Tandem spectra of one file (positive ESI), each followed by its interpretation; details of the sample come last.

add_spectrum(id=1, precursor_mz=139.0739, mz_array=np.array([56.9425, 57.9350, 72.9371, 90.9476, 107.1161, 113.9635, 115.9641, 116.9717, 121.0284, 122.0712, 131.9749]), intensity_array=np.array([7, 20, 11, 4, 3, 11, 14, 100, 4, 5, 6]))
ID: Likely inorganic or metal-containing ion. Confidence 0.80. RT = 936 s

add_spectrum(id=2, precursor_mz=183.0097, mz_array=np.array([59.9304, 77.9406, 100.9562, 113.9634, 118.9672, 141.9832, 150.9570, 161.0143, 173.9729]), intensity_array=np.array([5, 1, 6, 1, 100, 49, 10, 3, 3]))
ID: Likely inorganic or metal-containing ion. Confidence 0.80. RT = 939 s

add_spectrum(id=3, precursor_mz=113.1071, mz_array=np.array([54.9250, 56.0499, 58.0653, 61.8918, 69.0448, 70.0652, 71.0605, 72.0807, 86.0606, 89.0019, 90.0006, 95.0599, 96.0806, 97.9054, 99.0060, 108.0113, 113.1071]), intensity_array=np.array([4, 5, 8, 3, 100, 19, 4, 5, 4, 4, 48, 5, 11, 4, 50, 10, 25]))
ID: Losses from the precursor: NH3 to 96.0806. Fragment formulas: 96.0806 C6H10N+, 70.0652 C4H8N+, 69.0448 C3H5N2+. Ion C6H13N2+, likely [M+H]+ of C6H12N2; structure open. Confidence 0.88. RT = 951 s

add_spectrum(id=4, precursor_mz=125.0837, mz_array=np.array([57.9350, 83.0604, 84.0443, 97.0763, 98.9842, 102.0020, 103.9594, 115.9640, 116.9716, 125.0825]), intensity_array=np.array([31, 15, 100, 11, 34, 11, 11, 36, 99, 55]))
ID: By mass alone: 97.0763 C5H9N2+, 84.0443 C4H6NO+, 83.0604 C4H7N2+. Commonly read as 84.0443 (glutamate or glutamine fragment), though other structures fit. No confident formula. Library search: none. RT = 955 s

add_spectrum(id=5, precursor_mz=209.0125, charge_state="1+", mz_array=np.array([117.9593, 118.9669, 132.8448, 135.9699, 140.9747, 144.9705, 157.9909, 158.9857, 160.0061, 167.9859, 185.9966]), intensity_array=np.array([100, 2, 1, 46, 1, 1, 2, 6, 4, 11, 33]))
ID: Likely inorganic or metal-containing ion. Confidence 0.80. RT = 957 s

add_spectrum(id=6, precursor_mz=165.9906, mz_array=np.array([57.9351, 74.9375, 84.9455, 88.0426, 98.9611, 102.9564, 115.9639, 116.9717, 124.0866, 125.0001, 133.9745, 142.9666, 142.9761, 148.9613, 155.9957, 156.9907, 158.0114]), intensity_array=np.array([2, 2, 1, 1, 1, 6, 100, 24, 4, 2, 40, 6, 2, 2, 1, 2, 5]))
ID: Likely inorganic or metal-containing ion. Confidence 0.80. RT = 976 s

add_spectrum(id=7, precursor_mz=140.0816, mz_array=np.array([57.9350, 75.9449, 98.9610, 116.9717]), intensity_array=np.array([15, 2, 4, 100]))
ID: Ion C6H10N3O+, likely [M+H]+ of C6H9N3O; structure open. Some main peaks are unassigned, so the spectrum may be mixed. RT = 980 s

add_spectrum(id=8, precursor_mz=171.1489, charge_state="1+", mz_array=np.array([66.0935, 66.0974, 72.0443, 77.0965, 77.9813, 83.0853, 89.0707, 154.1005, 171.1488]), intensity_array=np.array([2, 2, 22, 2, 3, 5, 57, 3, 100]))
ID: Fragments: 89.0707 C3H9N2O+, 83.0853 C6H11+, 72.0443 C3H6NO+. Ion C9H19N2O+, likely [M+H]+ of C9H18N2O; structure open. Confidence 0.88. RT = 990 s.
Candidates for C9H18N2O [M+H]+, with the chance of each: 27% 3-Cyclohexyl-1,1-dimethylurea, CN(C)C(=O)NC1CCCCC1; 73% none of these

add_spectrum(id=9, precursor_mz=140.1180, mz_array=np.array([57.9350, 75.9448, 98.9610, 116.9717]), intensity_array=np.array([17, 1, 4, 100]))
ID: Ion formula probably C7H14N3+. Another ion of the same compound would help confirm this. Some main peaks are unassigned, so the spectrum may be mixed. RT = 997 s

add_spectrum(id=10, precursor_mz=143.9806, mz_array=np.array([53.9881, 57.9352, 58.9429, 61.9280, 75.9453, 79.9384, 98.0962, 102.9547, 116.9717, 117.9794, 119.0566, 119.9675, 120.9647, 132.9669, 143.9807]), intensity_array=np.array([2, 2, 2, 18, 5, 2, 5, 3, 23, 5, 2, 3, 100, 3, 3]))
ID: Likely inorganic or metal-containing ion. Confidence 0.80. RT = 1012 s

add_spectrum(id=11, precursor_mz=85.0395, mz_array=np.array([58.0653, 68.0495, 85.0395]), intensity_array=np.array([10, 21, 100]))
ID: Ion formula probably C3H5N2O+. A better scan would help confirm this. RT = 1020 s

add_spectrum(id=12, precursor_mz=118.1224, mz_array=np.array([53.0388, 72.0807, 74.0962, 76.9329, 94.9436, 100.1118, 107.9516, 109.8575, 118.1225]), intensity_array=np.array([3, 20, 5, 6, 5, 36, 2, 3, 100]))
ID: Losses from the precursor: H2O to 100.1118, C2H6O to 72.0807. Peaks explained: 100.1118 C6H14N+, 74.0962 C4H12N+, 72.0807 C4H10N+, 53.0388 C4H5+. [M+H]+ of C6H15NO, probably N,N-Diethylethanolamine, CCN(CC)CCO. Confidence 0.72. RT = 1056 s.
Candidates for C6H15NO [M+H]+, with the chance of each: 72% N,N-Diethylethanolamine, CCN(CC)CCO; 28% none of these

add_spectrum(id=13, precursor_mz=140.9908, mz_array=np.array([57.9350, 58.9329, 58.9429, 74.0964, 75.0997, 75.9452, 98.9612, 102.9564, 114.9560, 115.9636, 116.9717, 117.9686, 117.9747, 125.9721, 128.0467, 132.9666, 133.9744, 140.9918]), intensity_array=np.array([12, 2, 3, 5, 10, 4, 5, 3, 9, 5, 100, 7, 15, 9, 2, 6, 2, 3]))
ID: Likely inorganic or metal-containing ion. Confidence 0.80. RT = 1080 s

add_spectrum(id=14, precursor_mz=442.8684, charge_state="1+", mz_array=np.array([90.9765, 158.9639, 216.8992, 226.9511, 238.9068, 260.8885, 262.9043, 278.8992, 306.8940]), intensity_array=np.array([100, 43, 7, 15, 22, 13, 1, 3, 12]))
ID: Likely inorganic or metal-containing ion. Confidence 0.80. RT = 1081 s

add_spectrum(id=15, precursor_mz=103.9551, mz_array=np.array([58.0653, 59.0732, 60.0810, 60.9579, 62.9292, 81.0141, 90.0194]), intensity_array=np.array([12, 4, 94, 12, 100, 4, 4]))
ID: No confident formula. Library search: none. RT = 1081 s

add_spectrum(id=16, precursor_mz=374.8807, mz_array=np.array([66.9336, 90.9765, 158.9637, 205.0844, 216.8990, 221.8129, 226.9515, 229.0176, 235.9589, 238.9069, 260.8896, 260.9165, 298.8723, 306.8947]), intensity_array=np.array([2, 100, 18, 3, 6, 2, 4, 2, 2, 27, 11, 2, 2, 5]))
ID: Likely inorganic or metal-containing ion. Confidence 0.80. RT = 1081 s

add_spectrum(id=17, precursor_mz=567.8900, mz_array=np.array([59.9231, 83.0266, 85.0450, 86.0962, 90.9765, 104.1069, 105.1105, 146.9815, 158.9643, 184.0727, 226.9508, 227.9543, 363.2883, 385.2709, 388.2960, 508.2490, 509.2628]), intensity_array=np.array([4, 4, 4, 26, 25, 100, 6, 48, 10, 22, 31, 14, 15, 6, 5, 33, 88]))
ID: By mass alone: 104.1069 C5H14NO+, 86.0962 C5H12N+. Commonly read as 104.1069 (choline), though other structures fit. No confident formula. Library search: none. RT = 1082 s

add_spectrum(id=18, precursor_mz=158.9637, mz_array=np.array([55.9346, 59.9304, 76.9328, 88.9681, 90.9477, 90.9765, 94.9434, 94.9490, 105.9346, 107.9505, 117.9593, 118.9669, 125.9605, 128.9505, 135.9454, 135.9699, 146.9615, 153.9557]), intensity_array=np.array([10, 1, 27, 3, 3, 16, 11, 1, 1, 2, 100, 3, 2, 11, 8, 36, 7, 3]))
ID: Likely inorganic or metal-containing ion. Confidence 0.80. RT = 1082 s

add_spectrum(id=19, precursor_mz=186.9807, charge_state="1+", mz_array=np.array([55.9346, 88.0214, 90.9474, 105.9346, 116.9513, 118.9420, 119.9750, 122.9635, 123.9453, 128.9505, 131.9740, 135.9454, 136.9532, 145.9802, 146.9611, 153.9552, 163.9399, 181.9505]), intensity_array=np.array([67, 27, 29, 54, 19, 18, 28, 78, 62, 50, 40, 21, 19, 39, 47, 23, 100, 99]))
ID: Likely inorganic or metal-containing ion. Confidence 0.80. RT = 1082 s

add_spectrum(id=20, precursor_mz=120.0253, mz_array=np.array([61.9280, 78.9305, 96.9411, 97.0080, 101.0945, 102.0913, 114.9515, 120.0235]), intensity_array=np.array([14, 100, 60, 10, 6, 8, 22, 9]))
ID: Likely inorganic or metal-containing ion. Confidence 0.80. RT = 1082 s

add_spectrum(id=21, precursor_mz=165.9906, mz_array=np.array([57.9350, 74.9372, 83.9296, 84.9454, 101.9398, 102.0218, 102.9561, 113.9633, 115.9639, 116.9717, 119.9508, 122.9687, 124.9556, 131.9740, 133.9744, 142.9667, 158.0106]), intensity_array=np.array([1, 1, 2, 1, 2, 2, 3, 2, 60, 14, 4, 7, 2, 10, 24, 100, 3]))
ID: Likely inorganic or metal-containing ion. Confidence 0.80. RT = 1083 s

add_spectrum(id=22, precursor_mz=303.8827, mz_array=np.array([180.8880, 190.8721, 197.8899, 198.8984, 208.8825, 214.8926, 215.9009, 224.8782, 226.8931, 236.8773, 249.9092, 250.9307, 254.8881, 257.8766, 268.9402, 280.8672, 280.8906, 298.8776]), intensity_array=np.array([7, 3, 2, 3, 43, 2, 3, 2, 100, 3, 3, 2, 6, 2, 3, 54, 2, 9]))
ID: Likely inorganic or metal-containing ion. Confidence 0.80. RT = 1084 s

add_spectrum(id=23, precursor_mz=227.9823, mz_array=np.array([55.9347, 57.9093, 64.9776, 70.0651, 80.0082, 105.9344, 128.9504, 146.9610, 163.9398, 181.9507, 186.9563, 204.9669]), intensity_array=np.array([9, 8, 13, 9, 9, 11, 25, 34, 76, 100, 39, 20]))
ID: Likely inorganic or metal-containing ion. Confidence 0.80. RT = 1084 s

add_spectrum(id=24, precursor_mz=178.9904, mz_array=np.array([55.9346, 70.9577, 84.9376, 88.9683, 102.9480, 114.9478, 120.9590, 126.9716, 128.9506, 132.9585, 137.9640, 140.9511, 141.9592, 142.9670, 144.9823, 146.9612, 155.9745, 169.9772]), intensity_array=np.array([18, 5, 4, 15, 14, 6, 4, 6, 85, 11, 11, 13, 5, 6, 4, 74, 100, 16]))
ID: Likely inorganic or metal-containing ion. Confidence 0.80. RT = 1085 s

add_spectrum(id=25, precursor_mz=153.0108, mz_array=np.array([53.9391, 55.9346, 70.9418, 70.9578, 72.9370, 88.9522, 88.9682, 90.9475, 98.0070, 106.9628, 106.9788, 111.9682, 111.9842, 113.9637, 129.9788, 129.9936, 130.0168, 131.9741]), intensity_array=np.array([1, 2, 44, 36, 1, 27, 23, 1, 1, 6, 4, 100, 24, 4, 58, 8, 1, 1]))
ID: Likely inorganic or metal-containing ion. Confidence 0.80. RT = 1085 s

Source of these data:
Species: Homo sapiens
Sample metadata: material: plasma (reference material SRM 1950); method: LC-MS/MS positive, data-dependent MS2 setting IE2
Study: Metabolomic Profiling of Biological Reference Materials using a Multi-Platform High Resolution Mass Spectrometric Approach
